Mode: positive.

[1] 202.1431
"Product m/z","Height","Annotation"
"81.0701","26",""
"97.1011","22",""
"107.0855","24",""
"111.1167","23",""
"121.1009","225","C9H13+ (CH7NO3 lost)"
"138.1271","94","C9H16N+ (CH2O2 + H2O lost)"
"139.1111","175","C9H15O+ (CH5NO2 lost)"
"149.0955","86","C10H13O+ (2 H2O + NH3 lost)"
"156.1376","142","C9H18NO+ (CH2O2 lost)"
"166.1219","103","C10H16NO+ (2 H2O lost)"
"167.1060","86","C10H15O2+ (H2O + NH3 lost)"
"178.9995","23",""
"184.1325","1000","C10H18NO2+ (H2O lost)"
"185.1160","46","C10H17O3+ (NH3 lost)"
-> Tentatively 10-amino-10-oxodecanoic acid, NC(=O)CCCCCCCCC(=O)O (C10H19NO3, [M+H]+). Class: Fatty Acyls. Elutes at 11.2 min.
Possible structures for C10H19NO3 [M+H]+ (probability): 10-amino-10-oxodecanoic acid, NC(=O)CCCCCCCCC(=O)O, p=0.62; 8-amino-3,6-dimethyl-8-oxooctanoic acid, CC(CCC(C)CC(=O)O)CC(N)=O, p=0.08; other, p=0.30

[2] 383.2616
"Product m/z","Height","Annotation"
"55.0548","60","C4H7+"
"57.0704","150","C4H9+"
"67.8818","50",""
"67.9857","31",""
"73.0653","30",""
"74.0969","372",""
"75.1001","70",""
"83.0858","39",""
"89.0599","1000","C4H9O2+"
"101.0961","192","C6H13O+"
"133.0855","373","C6H13O3+"
"145.1212","49","C8H17O2+"
"164.1702","31",""
"180.0739","30",""
-> Tentatively CCCCOCCOCCOCCOCCOCCOCCOCCO (C18H38O8, [M+H]+). Class: Organooxygen compounds. Elutes at 12.7 min.
Possible structures for C18H38O8 [M+H]+ (probability): CCCCOCCOCCOCCOCCOCCOCCOCCO, p=0.58; other, p=0.42

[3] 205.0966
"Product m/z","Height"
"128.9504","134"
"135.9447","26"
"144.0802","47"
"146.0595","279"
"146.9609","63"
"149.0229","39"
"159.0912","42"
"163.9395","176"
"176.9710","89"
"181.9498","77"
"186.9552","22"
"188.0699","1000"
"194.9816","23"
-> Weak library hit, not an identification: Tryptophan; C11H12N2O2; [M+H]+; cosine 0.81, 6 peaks. Candidate ion formulas, none certain: C11H13N2O2+ (43% of fragment height). Top candidate: [M+H]+ of C11H12N2O2. If C11H13N2O2+: main product ions: 188.0699 C11H10NO2+, 159.0912 C10H11N2+, 146.0595 C9H8NO+, 144.0802 C10H10N+. Mass differences fit NH3 to 188.0699. Elutes at 7.5 min.

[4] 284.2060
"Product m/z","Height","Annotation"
"89.0598","958","C4H9O2+"
"121.9659","150",""
"133.0854","1000","C6H13O3+"
"151.0959","81","C6H15O4+"
"177.1114","174",""
"181.7931","43",""
"195.1211","74",""
"239.1480","654","C10H23O6+ (C2H7N lost)"
-> Tentatively 3,6,9,12,15-Pentaoxaheptadecan-1-ol, CCOCCOCCOCCOCCOCCO (C12H26O6, [M+NH4]+). Class: Organooxygen compounds. Elutes at 6.7 min.
Possible structures for C12H26O6 [M+NH4]+ (probability): 3,6,9,12,15-Pentaoxaheptadecan-1-ol, CCOCCOCCOCCOCCOCCO, p=0.54; other, p=0.46

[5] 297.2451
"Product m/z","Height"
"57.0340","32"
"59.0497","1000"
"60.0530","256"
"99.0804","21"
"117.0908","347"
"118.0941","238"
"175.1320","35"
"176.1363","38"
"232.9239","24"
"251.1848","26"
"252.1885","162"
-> Best ion formula, uncertain: C14H34NO5+. What was isolated is the M+1 isotope of that ion. Elutes at 10.5 min.

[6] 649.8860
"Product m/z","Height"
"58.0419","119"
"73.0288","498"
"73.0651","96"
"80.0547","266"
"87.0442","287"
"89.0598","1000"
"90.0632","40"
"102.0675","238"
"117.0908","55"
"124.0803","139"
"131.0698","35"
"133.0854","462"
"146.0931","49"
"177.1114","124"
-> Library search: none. Formula: undetermined. Small ions: 133.0854 C6H13O3+, 117.0908 C6H13O2+, 89.0598 C4H9O2+, 87.0442 C4H7O2+, 73.0651 C4H9O+, 73.0288 C3H5O2+. Elutes at 13.7 min.

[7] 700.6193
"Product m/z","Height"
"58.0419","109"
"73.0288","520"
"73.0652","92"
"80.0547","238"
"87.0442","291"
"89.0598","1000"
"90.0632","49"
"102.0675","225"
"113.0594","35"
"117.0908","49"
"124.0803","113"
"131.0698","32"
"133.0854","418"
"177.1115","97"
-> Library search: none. Formula: undetermined. Small ions: 133.0854 C6H13O3+, 89.0598 C4H9O2+, 87.0442 C4H7O2+, 73.0652 C4H9O+, 73.0288 C3H5O2+. Elutes at 13.5 min.

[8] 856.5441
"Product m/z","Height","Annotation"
"66.8841","139",""
"87.0442","189","C4H7O2+"
"89.0599","1000","C4H9O2+"
"133.0854","538","C6H13O3+"
"177.1117","44","C8H17O4+"
"216.7737","29",""
"411.7350","32",""
"549.0864","42",""
"740.3184","35",""
"778.4040","33",""
-> Best ion formula, uncertain: C38H82NO19+. Class: Organooxygen compounds. Elutes at 11.1 min.
Possible structures for C38H78O19 [M+NH4]+ (probability): CCC(CO)(COCCOCCOCCOCCOCCOCCOCCOCCO)COCCOCCOCCOCCOCCOCCOCCOCCO (in silico), p=0.08; OCCOCCOCCOCCOCCOCCOCCOCCOCCCCOCCOCCOCCOCCOCCOCCOCCOCCOCCO, p=0.04; other, p=0.88

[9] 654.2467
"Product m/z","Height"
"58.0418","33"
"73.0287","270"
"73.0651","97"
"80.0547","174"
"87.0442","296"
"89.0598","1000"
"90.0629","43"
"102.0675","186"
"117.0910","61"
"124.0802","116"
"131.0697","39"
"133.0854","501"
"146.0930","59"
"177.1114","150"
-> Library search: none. Formula: undetermined. Small ions: 117.0910 C6H13O2+, 89.0598 C4H9O2+, 87.0442 C4H7O2+, 73.0651 C4H9O+, 73.0287 C3H5O2+. Elutes at 13.6 min.

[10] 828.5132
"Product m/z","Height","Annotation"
"77.9752","25",""
"87.0443","236","C4H7O2+"
"89.0599","1000","C4H9O2+"
"117.0912","29",""
"117.9688","23",""
"131.0698","25",""
"133.0854","386","C6H13O3+"
"177.1115","88","C8H17O4+"
"372.1893","25",""
"528.7861","30",""
"579.0098","31",""
-> Tentatively OCCOCCOCCOCCOCCOCCOCCOCCOCCOCCOCCOCCOCCOCCOCCOCCOCCOCCO (C36H74O19, [M+NH4]+). Class: Organooxygen compounds. Elutes at 11.2 min.
Possible structures for C36H74O19 [M+NH4]+ (probability): OCCOCCOCCOCCOCCOCCOCCOCCOCCOCCOCCOCCOCCOCCOCCOCCOCCOCCO, p=0.70; other, p=0.30

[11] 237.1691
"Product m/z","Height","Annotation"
"57.0338","24",""
"59.0497","1000","C3H7O+"
"103.0754","266","C5H11O2+"
"115.9637","30",""
"172.9774","25",""
"213.9216","128",""
"213.9399","39",""
-> C11H25O5+; most likely C11H24O5 as [M+H]+. No structure assigned. Class: Organooxygen compounds. This scan alone may not settle the call. Elutes at 9.8 min.
Possible structures for C11H24O5 [M+H]+ (probability): 1-[1-[2-(2-methoxyethoxy)ethoxy]propan-2-yloxy]propan-2-ol, COCCOCCOCC(C)OCC(C)O, p=0.09; COCCOCCOCC(C)OCCOC (in silico), p=0.05; COCCOCCCOCCOCCOC (in silico), p=0.03; 2-[2-[2-(2-methoxyethoxy)ethoxy]propoxy]propan-1-ol, COCCOCCOC(C)COC(C)CO, p=0.03; other, p=0.80

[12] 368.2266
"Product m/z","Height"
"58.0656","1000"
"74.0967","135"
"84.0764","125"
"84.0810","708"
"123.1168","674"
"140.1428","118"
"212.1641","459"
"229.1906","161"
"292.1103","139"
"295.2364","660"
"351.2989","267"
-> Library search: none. Candidate ion formulas, none certain: C16H34NO8+ (52% of fragment height). Small ions: 140.1428 C9H18N+, 123.1168 C9H15+, 84.0810 C5H10N+, 74.0967 C4H12N+, 58.0656 C3H8N+. Elutes at 11.5 min.

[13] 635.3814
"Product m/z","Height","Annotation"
"60.9434","43",""
"87.0442","165","C4H7O2+"
"89.0598","1000","C4H9O2+"
"133.0857","429","C6H13O3+"
"220.2642","42",""
"466.2779","51",""
-> Likely HO-PEG14-OH, OCCOCCOCCOCCOCCOCCOCCOCCOCCOCCOCCOCCOCCOCCO (C28H58O15, [M+H]+). Class: Organooxygen compounds. Elutes at 10.6 min.
Possible structures for C28H58O15 [M+H]+ (probability): HO-PEG14-OH, OCCOCCOCCOCCOCCOCCOCCOCCOCCOCCOCCOCCOCCOCCO, p=0.82; other, p=0.18

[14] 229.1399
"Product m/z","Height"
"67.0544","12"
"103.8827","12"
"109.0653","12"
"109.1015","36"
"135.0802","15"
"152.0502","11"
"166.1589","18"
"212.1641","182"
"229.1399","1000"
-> The ion is C10H22NaO4+. This ion alone may not settle the call. Elutes at 11.7 min.

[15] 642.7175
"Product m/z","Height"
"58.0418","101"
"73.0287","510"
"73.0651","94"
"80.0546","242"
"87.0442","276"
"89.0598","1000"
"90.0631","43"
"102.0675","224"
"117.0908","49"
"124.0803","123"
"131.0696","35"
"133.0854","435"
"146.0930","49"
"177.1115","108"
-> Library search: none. Formula: undetermined. Small ions: 133.0854 C6H13O3+, 89.0598 C4H9O2+, 87.0442 C4H7O2+, 73.0651 C4H9O+, 73.0287 C3H5O2+. Elutes at 13.6 min.

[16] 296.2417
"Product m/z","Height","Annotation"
"57.0341","62","C3H5O+"
"59.0497","1000","C3H7O+"
"99.0805","21",""
"117.0908","432","C6H13O2+"
"135.1013","27",""
"175.1322","93",""
"251.1843","139","C12H27O5+ (C2H7N lost)"
-> C14H34NO5+; most likely C14H30O5 as [M+NH4]+. No structure assigned. Elutes at 10.5 min.
Possible structures for C14H30O5 [M+NH4]+ (probability): CCOCC(C)OCC(C)OCC(C)OCC(C)O, p=0.27; 2-[2-[2-(2-ethoxypropoxy)propoxy]propoxy]propan-1-ol, CCOC(C)COC(C)COC(C)COC(C)CO, p=0.08; CCOCCCOCCCOCCCOCCCO (in silico), p=0.03; other, p=0.62

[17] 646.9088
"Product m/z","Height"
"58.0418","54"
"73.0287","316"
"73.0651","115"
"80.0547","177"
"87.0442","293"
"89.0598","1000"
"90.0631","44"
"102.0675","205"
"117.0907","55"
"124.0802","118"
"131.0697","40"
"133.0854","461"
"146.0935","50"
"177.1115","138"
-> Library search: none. Formula: undetermined. Small ions: 133.0854 C6H13O3+, 117.0907 C6H13O2+, 89.0598 C4H9O2+, 87.0442 C4H7O2+, 73.0651 C4H9O+, 73.0287 C3H5O2+. Elutes at 13.6 min.

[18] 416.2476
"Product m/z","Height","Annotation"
"73.0287","734","C3H5O2+"
"89.0598","818","C4H9O2+"
"98.0550","31",""
"123.1165","273","C9H15+"
"133.0854","514","C6H13O3+"
"145.0497","37",""
"177.1123","118","C8H17O4+"
"202.1064","1000","C9H16NO4+"
"412.7238","35",""
-> Best ion formula, uncertain: C17H38NO10+. Class: Carboxylic acids and derivatives. This scan alone may not settle the call. Elutes at 10.3 min.

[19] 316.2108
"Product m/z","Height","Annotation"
"62.0606","56","C2H8NO+"
"102.0913","1000","C5H12NO+"
"123.1165","235","C9H15+"
"128.1064","47","C7H14NO+"
"316.2104","458","C16H30NO5+ (precursor)"
-> C16H30NO5+; most likely C16H29NO5 as [M+H]+. No structure assigned. Class: Fatty Acyls. Elutes at 9.3 min.
Possible structures for C16H29NO5 [M+H]+ (probability): COC(=O)CCC(=O)OCCN1C(C)(C)CC(O)CC1(C)C, p=0.11; CC1(C)CC(OC(=O)CCCC(=O)O)CC(C)(C)N1CCO (in silico), p=0.03; COC(=O)CCC(=O)OC1CC(C)(C)N(CCO)C(C)(C)C1 (in silico), p=0.03; other, p=0.83

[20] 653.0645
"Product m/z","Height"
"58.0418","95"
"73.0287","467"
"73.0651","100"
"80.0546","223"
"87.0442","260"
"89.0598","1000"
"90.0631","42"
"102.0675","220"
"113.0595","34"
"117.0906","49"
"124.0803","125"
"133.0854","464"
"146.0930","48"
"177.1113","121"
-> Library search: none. Candidate ion formulas, none certain: C19H25O25+ (80% of fragment height). Top candidate: [M+H]+ of C19H24O25. If C19H25O25+: peaks explained: 177.1113 C8H17O4+, 133.0854 C6H13O3+, 117.0906 C6H13O2+, 89.0598 C4H9O2+, 87.0442 C4H7O2+, 73.0651 C4H9O+, 73.0287 C3H5O2+. Elutes at 13.6 min.

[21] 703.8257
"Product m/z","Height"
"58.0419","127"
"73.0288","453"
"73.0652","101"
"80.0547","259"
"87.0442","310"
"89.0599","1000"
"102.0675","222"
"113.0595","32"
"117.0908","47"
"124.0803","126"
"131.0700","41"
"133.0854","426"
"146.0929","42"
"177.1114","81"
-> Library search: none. Formula: undetermined. Small ions: 133.0854 C6H13O3+, 89.0599 C4H9O2+, 87.0442 C4H7O2+, 73.0652 C4H9O+, 73.0288 C3H5O2+. Elutes at 13.5 min.

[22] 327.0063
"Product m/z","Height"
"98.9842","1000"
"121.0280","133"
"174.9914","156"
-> The ion is C9H19Cl3O4P+. Elutes at 10.7 min.

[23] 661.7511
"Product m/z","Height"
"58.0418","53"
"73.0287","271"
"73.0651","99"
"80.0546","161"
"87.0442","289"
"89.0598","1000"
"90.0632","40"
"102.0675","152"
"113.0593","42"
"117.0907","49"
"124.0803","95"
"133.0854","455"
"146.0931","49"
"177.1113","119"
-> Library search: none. Formula: undetermined. Small ions: 89.0598 C4H9O2+, 87.0442 C4H7O2+, 73.0651 C4H9O+, 73.0287 C3H5O2+. Elutes at 13.6 min.

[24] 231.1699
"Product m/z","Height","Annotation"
"62.0605","138","C2H8NO+"
"127.0388","22",""
"170.1171","192","C9H16NO2+ (C2H7NO lost)"
"196.1326","238","C11H18NO2+ (H2O + NH3 lost)"
"213.1592","163","C11H21N2O2+ (H2O lost)"
"214.1428","1000","C11H20NO3+ (NH3 lost)"
"231.1703","109","C11H23N2O3+ (precursor)"
-> Tentatively N'-(2-hydroxyethyl)nonanediamide, NC(=O)CCCCCCCC(=O)NCCO (C11H22N2O3, [M+H]+). Elutes at 8.8 min.
Possible structures for C11H22N2O3 [M+H]+ (probability): N'-(2-hydroxyethyl)nonanediamide, NC(=O)CCCCCCCC(=O)NCCO, p=0.50; other, p=0.50

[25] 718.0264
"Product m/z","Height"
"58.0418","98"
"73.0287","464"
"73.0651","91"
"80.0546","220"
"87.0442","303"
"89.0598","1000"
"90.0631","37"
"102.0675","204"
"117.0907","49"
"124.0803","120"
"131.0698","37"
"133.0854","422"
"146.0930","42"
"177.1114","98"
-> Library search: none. Formula: undetermined. Small ions: 133.0854 C6H13O3+, 89.0598 C4H9O2+, 87.0442 C4H7O2+, 73.0651 C4H9O+, 73.0287 C3H5O2+. Elutes at 13.5 min.

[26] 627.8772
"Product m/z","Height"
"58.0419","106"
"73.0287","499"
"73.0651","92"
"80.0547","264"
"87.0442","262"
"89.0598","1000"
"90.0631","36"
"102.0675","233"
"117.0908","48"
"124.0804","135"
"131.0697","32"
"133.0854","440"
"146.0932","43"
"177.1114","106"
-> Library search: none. Formula: undetermined. Small ions: 133.0854 C6H13O3+, 89.0598 C4H9O2+, 87.0442 C4H7O2+, 73.0651 C4H9O+, 73.0287 C3H5O2+. Elutes at 13.6 min.

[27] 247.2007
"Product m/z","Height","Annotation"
"174.1483","46","C9H20NO2+ (C3H7NO lost)"
"184.1324","1000","C10H18NO2+ (C2H9NO lost)"
"219.0897","91",""
"223.9180","85",""
-> Best ion formula, uncertain: C12H27N2O3+. Elutes at 11.3 min.

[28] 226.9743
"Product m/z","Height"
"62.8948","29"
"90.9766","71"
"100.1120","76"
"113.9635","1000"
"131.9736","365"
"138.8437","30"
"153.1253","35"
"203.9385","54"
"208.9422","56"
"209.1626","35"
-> Likely inorganic or metal-containing ion. Elutes at 5.1 min.

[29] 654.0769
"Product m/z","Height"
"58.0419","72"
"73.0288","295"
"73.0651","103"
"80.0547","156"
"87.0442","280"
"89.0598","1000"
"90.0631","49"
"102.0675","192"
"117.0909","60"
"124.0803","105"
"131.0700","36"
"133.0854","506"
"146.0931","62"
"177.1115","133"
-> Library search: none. Formula: undetermined. Small ions: 133.0854 C6H13O3+, 117.0909 C6H13O2+, 89.0598 C4H9O2+, 87.0442 C4H7O2+, 73.0651 C4H9O+, 73.0288 C3H5O2+. Elutes at 13.6 min.

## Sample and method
Organism: Erythrobacter vulgaris
Instrument: Q Exactive Plus
Preparation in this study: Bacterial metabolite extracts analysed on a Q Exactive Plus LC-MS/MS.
Setting: Wadden Sea isolate
Material: bacterial metabolite extract
Data set: microbeMASST submission MPI Bremen
MassIVE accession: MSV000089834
